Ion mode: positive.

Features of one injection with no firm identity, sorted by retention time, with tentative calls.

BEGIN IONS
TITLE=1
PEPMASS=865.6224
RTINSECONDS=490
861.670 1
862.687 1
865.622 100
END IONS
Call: Best ion formula, uncertain: C44H90NaO14+. This ion alone may not settle the call.

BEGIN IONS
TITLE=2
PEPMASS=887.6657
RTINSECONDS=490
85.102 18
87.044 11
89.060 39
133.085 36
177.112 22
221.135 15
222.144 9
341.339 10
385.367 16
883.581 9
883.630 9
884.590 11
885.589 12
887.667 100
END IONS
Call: Best ion formula, uncertain: C46H95O15+. This ion alone may not settle the call.

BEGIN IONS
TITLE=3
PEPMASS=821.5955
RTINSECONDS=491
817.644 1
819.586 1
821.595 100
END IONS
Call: Best ion formula, uncertain: C42H86NaO13+. This ion alone may not settle the call.

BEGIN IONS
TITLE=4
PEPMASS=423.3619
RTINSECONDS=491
109.101 17 C8H13+
121.100 16
123.118 12 C9H15+
133.101 15 C10H13+
137.131 15
147.116 16
189.163 11 C14H21+
191.178 15
205.196 20 C15H25+
217.197 15
219.175 24 C15H23O+
327.268 73 C23H35O+ loss of C7H12
339.268 23 C24H35O+ loss of C6H12
423.363 100 precursor
END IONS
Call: Ion C30H47O+, likely [M+H]+ of C30H46O; structure open. (p = 0.84)

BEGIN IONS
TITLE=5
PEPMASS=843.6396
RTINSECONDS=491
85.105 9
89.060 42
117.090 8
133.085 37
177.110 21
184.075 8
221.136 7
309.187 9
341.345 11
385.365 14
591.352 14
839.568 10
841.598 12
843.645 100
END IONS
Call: Best ion formula, uncertain: C44H91O14+. This scan alone may not settle the call.

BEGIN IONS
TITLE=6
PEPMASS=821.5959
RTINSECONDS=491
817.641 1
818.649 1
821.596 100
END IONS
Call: Best ion formula, uncertain: C42H86NaO13+. This ion alone may not settle the call.

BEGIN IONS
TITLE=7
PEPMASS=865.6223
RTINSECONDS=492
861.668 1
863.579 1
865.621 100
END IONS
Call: Best ion formula, uncertain: C44H90NaO14+. This ion alone may not settle the call.

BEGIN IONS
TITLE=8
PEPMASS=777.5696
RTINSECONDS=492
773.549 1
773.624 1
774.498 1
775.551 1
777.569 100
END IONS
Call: Best ion formula, uncertain: C40H82NaO12+. This ion alone may not settle the call.

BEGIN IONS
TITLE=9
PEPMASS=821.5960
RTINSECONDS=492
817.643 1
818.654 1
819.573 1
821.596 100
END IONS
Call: Best ion formula, uncertain: C42H86NaO13+. This ion alone may not settle the call.

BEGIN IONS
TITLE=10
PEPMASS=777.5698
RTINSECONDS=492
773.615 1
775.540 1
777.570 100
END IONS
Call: Ion formula C40H82NaO12+; adduct and structure open. This ion alone may not settle the call.

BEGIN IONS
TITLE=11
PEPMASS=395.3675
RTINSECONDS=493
81.071 8
107.087 5
109.101 7 C8H13+
131.087 6
133.102 6
145.102 12
147.116 7 C11H15+
157.100 5 C12H13+
159.116 16 C12H15+
161.131 4
173.131 4 C13H17+
255.213 5
275.274 5 C20H35+
395.368 100 precursor
END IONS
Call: Ion formula C29H47+; adduct and structure open. This scan alone may not settle the call. (p = 0.95)

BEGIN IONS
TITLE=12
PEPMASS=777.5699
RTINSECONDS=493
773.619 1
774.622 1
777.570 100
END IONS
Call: Ion formula C40H82NaO12+; adduct and structure open. This ion alone may not settle the call.

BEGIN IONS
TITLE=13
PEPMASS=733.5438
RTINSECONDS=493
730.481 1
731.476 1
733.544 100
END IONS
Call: Best ion formula, uncertain: C38H78NaO11+. This ion alone may not settle the call.

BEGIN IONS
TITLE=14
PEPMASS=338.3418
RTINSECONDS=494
81.071 5 C6H9+
83.085 8 C6H11+
97.065 5 C6H9O+
97.102 9 C7H13+
111.117 6 C8H15+
121.101 5 C9H13+
125.098 7
128.104 8
135.116 6
219.213 5
303.308 9
321.316 25 C22H41O+ loss of NH3
322.324 6
338.341 100 precursor
END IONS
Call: Probably FA 22:1 amide, C22H43NO, as [M+H]+. (p = 0.78)

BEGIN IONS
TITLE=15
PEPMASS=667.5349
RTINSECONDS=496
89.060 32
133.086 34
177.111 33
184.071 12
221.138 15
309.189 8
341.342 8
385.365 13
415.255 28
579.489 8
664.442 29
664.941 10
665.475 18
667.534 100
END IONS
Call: Low-mass fragments fit 133.086 C6H13O3+, 89.060 C4H9O2+. Possible markers: 133.086 (polyethylene glycol unit), 89.060 (polyethylene glycol unit). No formula scored well. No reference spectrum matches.
